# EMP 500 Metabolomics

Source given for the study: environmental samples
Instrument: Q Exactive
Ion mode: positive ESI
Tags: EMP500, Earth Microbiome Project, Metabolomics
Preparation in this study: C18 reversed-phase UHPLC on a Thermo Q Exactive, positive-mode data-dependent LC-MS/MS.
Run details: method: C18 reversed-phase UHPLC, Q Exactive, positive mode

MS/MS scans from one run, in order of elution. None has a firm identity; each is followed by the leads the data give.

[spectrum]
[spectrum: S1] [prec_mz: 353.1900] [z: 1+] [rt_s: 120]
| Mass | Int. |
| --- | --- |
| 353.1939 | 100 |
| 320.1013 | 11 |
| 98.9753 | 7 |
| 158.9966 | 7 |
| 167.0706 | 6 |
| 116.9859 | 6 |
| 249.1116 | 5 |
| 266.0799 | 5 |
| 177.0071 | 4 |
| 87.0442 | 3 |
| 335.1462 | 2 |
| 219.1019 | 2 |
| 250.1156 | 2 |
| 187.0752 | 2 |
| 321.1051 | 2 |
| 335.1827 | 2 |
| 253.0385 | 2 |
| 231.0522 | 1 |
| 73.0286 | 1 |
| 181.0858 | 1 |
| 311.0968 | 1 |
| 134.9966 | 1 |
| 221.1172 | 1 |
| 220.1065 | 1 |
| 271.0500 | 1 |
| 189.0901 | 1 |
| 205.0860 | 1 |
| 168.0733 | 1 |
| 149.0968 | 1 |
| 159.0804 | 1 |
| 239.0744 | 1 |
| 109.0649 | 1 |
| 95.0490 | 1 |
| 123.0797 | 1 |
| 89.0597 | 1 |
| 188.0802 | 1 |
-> By mass alone: 149.0968 C10H13O+, 89.0597 C4H9O2+, 87.0442 C4H7O2+, 73.0286 C3H5O2+.

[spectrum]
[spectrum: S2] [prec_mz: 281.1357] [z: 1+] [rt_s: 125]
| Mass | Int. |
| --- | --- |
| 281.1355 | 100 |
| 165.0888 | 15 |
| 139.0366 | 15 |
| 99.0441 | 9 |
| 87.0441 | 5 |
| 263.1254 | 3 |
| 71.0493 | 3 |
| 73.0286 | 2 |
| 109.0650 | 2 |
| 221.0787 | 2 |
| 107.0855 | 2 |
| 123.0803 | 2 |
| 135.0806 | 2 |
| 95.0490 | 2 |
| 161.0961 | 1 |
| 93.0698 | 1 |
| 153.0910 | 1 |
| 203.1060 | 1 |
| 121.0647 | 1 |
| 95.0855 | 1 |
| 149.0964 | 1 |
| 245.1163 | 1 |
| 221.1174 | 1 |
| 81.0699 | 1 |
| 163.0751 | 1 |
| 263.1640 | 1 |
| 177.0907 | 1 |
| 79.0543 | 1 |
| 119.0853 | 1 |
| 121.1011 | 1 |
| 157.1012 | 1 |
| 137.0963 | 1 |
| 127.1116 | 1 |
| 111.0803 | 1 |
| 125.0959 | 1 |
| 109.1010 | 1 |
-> C13H22NaO5+; most likely C13H22O5 as [M+Na]+. No structure assigned.
Annotated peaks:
  281.1355 C13H22NaO5+ (precursor)
  263.1254 C13H20NaO4+ (loss of H2O)
  221.1174 C13H17O3+ (loss of H5NaO2)
  221.0787 C10H14NaO4+ (loss of C3H8O)
  203.1060 C13H15O2+ (loss of H7NaO3)
  177.0907 C11H13O2+
  165.0888 C8H14NaO2+
  163.0751 C10H11O2+
  161.0961 C11H13O+
  157.1012 C12H13+
  153.0910 C9H13O2+
  149.0964 C10H13O+
  139.0366 C5H8NaO3+
  137.0963 C9H13O+
  135.0806 C9H11O+
  127.1116 C8H15O+
  125.0959 C8H13O+
  123.0803 C8H11O+
  121.1011 C9H13+
  121.0647 C8H9O+
  119.0853 C9H11+
  111.0803 C7H11O+
  109.1010 C8H13+
  109.0650 C7H9O+
  107.0855 C8H11+
  99.0441 C5H7O2+
  95.0855 C7H11+
  95.0490 C6H7O+
  93.0698 C7H9+
  87.0441 C4H7O2+
  81.0699 C6H9+
  79.0543 C6H7+
  73.0286 C3H5O2+
  71.0493 C4H7O+

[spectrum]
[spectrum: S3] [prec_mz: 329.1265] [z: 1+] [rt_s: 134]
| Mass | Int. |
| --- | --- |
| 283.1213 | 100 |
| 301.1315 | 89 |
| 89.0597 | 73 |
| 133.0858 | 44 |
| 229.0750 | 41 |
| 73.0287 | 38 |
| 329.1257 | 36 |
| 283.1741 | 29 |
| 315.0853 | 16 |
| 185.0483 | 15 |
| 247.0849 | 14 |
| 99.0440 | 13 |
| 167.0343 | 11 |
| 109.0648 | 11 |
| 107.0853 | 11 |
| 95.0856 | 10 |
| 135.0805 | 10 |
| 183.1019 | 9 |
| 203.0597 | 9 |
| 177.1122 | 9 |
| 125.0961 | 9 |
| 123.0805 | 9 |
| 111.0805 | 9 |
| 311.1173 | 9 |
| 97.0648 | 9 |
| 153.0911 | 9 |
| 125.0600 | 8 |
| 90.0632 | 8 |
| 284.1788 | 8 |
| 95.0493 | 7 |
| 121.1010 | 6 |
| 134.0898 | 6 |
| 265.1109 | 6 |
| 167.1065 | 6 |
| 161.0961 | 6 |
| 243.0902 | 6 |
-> Ranked ion formulas (unconfirmed): C12H27O6P2+, score 0.33. Neutral losses: CO to 301.1315, CH2O2 to 283.1213. By mass alone: 125.0600 C7H9O2+, 121.1010 C9H13+, 107.0853 C8H11+, 95.0856 C7H11+, 95.0493 C6H7O+, 89.0597 C4H9O2+, 73.0287 C3H5O2+.

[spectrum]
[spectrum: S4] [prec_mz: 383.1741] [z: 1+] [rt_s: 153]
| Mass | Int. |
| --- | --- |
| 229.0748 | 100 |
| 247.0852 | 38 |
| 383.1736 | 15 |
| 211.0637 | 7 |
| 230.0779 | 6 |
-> Ranked ion formulas (unconfirmed): C16H33O6P2+, score 0.34.

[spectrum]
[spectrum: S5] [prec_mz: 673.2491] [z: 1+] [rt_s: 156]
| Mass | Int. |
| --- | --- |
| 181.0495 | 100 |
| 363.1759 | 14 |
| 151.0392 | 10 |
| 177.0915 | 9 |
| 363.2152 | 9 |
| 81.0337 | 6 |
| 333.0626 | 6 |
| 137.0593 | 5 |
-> Best ion formula, uncertain: C34H41O14+.
Annotated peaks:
  363.2152 C21H31O5+
  363.1759 C27H23O+
  181.0495 C9H9O4+
  177.0915 C11H13O2+
  151.0392 C8H7O3+
  137.0593 C8H9O2+
  81.0337 C5H5O+

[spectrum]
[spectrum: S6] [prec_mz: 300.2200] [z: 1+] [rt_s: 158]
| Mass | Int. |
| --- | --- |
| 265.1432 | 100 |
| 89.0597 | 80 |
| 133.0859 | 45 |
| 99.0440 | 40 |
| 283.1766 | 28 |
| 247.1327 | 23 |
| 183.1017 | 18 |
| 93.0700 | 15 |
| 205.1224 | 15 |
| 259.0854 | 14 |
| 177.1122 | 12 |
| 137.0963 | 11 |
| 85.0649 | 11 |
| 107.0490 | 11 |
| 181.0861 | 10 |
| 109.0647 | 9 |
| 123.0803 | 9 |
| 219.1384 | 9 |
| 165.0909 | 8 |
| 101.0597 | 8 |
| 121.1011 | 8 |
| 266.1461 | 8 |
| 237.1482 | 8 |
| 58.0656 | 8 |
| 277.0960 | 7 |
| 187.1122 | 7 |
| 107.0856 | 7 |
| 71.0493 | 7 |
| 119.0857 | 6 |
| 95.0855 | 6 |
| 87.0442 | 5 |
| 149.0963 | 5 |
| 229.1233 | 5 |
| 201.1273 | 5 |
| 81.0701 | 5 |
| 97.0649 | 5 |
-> By mass alone: 121.1011 C9H13+, 107.0856 C8H11+, 95.0855 C7H11+, 93.0700 C7H9+, 89.0597 C4H9O2+, 87.0442 C4H7O2+, 71.0493 C4H7O+, 58.0656 C3H8N+.

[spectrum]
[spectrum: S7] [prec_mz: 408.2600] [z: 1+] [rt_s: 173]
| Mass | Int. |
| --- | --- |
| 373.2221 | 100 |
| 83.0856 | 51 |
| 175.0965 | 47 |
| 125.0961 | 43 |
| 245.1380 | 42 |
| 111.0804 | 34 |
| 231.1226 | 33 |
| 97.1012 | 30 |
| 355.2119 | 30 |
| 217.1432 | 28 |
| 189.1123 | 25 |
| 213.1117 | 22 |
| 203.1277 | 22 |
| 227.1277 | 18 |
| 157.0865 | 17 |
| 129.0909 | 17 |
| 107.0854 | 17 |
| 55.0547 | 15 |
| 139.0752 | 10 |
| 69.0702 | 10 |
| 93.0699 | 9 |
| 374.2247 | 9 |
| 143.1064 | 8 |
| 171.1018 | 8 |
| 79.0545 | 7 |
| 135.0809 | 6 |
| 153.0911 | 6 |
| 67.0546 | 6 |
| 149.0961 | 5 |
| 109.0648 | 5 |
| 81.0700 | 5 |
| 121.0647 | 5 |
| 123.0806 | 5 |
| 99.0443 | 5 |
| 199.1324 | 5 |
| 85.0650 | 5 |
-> Best ion formula, uncertain: C19H38NO8+.
Annotated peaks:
  373.2221 C19H33O7+ (loss of H2O + NH3)
  355.2119 C19H31O6+ (loss of 2 H2O + NH3)
  245.1380 C12H21O5+
  231.1226 C11H19O5+
  217.1432 C11H21O4+
  213.1117 C11H17O4+
  203.1277 C10H19O4+
  199.1324 C11H19O3+
  189.1123 C9H17O4+
  175.0965 C8H15O4+
  171.1018 C9H15O3+
  157.0865 C8H13O3+
  153.0911 C9H13O2+
  149.0961 C10H13O+
  143.1064 C8H15O2+
  139.0752 C8H11O2+
  135.0809 C9H11O+
  129.0909 C7H13O2+
  125.0961 C8H13O+
  123.0806 C8H11O+
  121.0647 C8H9O+
  111.0804 C7H11O+
  109.0648 C7H9O+
  107.0854 C8H11+
  99.0443 C5H7O2+
  97.1012 C7H13+
  93.0699 C7H9+
  85.0650 C5H9O+
  83.0856 C6H11+
  81.0700 C6H9+
  79.0545 C6H7+
  69.0702 C5H9+
  67.0546 C5H7+
  55.0547 C4H7+

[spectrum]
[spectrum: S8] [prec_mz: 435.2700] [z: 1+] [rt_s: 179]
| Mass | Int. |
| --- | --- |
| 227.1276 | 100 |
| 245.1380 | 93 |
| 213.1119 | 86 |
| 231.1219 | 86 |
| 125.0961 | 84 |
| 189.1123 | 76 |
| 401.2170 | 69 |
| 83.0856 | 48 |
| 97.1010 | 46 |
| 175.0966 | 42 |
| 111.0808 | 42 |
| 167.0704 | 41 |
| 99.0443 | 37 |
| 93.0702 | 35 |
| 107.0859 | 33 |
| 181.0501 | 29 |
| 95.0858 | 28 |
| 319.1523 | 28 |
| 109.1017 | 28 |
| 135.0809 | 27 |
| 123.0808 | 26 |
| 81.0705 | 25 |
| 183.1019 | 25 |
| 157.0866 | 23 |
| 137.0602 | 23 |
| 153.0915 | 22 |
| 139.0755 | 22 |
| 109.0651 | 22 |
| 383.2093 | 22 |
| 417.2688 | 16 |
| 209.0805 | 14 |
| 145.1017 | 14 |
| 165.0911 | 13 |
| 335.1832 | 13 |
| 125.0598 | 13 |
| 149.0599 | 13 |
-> Ranked ion formulas (unconfirmed): C20H39N2O8+, score 0.19. By mass alone: 157.0866 C8H13O3+, 145.1017 C11H13+, 135.0809 C9H11O+, 125.0598 C7H9O2+, 123.0808 C8H11O+, 111.0808 C7H11O+, 109.1017 C8H13+, 109.0651 C7H9O+, 107.0859 C8H11+, 99.0443 C5H7O2+, 97.1010 C7H13+, 95.0858 C7H11+, 93.0702 C7H9+, 83.0856 C6H11+, 81.0705 C6H9+.
